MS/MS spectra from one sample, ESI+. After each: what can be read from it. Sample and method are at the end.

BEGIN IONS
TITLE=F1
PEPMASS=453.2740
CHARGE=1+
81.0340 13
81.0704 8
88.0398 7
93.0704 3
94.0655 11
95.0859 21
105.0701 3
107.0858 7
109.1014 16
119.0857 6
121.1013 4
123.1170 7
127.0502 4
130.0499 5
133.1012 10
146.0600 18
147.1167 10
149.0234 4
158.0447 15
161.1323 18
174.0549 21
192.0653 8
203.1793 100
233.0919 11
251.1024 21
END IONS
Best ion formula, uncertain: C27H37N2O4+. Confidence 0.69. RT 414 s.
Assigned peaks: 81.0340 C5H5O+; 81.0704 C6H9+; 88.0398 C3H6NO2+; 94.0655 C6H8N+; 95.0859 C7H11+; 107.0858 C8H11+; 109.1014 C8H13+; 119.0857 C9H11+; 123.1170 C9H15+; 127.0502 C5H7N2O2+; 130.0499 C5H8NO3+; 133.1012 C10H13+; 146.0600 C9H8NO+; 147.1167 C11H15+; 158.0447 C6H8NO4+; 161.1323 C12H17+; 174.0549 C10H8NO2+; 192.0653 C10H10NO3+; 203.1793 C15H23+; 233.0919 C12H13N2O3+; 251.1024 C12H15N2O4+
Possible structures (probability): C=C(C)CC(CC(O)C(CC1CCCCC1)OC(=O)c1cnc2ccccc2c1)C(=O)NC as [M+H]+ 0.06; CC12C=CC(=NOCC(=O)N3CCCC3C(=O)O)C=C1CCC1C2CCC2(C)C1CCC2(C)O as [M+H-H2O]+ 0.04; CCC(=CCCC(C)=CC(=O)NC(Cc1c[nH]c2ccccc12)C(=O)O)CCC1OC1(C)C as [M+H]+ (in silico) 0.04; something else 0.86

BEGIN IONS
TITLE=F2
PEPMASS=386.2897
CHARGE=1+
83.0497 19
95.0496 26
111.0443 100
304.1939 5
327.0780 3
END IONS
Best ion formula, uncertain: C21H40NO5+. Confidence 0.87. RT 415 s.
Assigned peaks: 83.0497 C5H7O+; 95.0496 C6H7O+; 111.0443 C6H7O2+
Possible structures for C21H36O5 [M+NH4]+ (probability): CC(C)(C1CCC(O)CC1)C1CCC(OC(=O)CCCCC(=O)O)CC1 0.11; CCCCCC1CCCCCC(O)CC2OC(C)(C)OC2C=CC(=O)O1 0.04; something else 0.85

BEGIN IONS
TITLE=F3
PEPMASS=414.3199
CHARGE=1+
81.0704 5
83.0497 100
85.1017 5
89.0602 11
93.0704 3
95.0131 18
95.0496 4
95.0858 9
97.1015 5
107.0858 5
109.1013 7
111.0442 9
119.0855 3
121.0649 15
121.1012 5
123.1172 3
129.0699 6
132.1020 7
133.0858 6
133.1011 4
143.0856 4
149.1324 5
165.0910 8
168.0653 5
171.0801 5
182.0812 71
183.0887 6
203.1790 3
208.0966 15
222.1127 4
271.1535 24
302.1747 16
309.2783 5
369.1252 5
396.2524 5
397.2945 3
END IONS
Best ion formula, uncertain: C23H44NO5+. A better scan would help confirm this. Confidence 0.51. RT 415 s.
Assigned peaks: 81.0704 C6H9+; 83.0497 C5H7O+; 85.1017 C6H13+; 95.0131 C5H3O2+; 95.0496 C6H7O+; 95.0858 C7H11+; 97.1015 C7H13+; 107.0858 C8H11+; 109.1013 C8H13+; 111.0442 C6H7O2+; 121.0649 C8H9O+; 121.1012 C9H13+; 129.0699 C10H9+; 143.0856 C11H11+; 149.1324 C11H17+; 165.0910 C10H13O2+; 168.0653 C8H10NO3+; 171.0801 C12H11O+; 182.0812 C9H12NO3+; 208.0966 C11H14NO3+; 222.1127 C12H16NO3+; 271.1535 C14H23O5+; 309.2783 C20H37O2+

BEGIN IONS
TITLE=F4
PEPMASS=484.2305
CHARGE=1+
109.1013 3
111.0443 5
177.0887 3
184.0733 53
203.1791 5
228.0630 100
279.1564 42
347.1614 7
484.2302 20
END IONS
Ranked ion formulas (unconfirmed): C25H35NNaO7+ (94% of fragment height). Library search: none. RT 415 s.

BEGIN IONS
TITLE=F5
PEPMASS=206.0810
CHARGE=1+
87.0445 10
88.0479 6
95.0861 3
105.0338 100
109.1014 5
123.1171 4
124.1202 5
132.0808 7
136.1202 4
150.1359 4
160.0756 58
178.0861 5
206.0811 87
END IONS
Ion C11H12NO3+, likely [M+H]+ of C11H11NO3; structure open. Confidence 0.80. RT 416 s.
Assigned peaks: 87.0445 C4H7O2+; 105.0338 C7H5O+; 132.0808 C9H10N+ (C2H2O3 lost); 160.0756 C10H10NO+ (CH2O2 lost); 178.0861 C10H12NO2+ (CO lost); 206.0811 C11H12NO3+ precursor

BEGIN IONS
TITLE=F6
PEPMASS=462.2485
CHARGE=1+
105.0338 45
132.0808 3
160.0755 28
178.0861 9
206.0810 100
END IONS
Best ion formula, uncertain: C25H36NO7+. Confidence 0.81. RT 416 s.
Assigned peaks: 105.0338 C7H5O+; 160.0755 C10H10NO+; 178.0861 C10H12NO2+; 206.0810 C11H12NO3+

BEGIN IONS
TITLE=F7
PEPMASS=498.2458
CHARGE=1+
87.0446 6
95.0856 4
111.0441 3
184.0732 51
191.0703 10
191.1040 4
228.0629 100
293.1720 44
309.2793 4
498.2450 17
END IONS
Small ions: 87.0446 C4H7O2+. Ranked ion formulas (unconfirmed): C26H37NNaO7+ (97% of fragment height). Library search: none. RT 421 s.

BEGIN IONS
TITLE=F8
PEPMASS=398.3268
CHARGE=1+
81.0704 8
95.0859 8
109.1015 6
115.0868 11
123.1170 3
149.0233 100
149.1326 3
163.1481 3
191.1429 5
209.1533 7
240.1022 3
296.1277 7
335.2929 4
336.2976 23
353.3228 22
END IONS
Best ion formula, uncertain: C23H44NO4+. RT 424 s.

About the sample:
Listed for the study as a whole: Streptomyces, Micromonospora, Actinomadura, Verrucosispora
Instrument: Q Exactive
Preparation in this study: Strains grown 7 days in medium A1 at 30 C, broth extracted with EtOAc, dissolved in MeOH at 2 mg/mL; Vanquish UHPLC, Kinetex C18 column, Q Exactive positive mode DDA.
Extract: ethyl acetate
Method: Q Exactive, C18, positive mode
Medium: medium A1
Time: 7 days
Strain: PTE-049
Material: bacterial culture crude extract
Study: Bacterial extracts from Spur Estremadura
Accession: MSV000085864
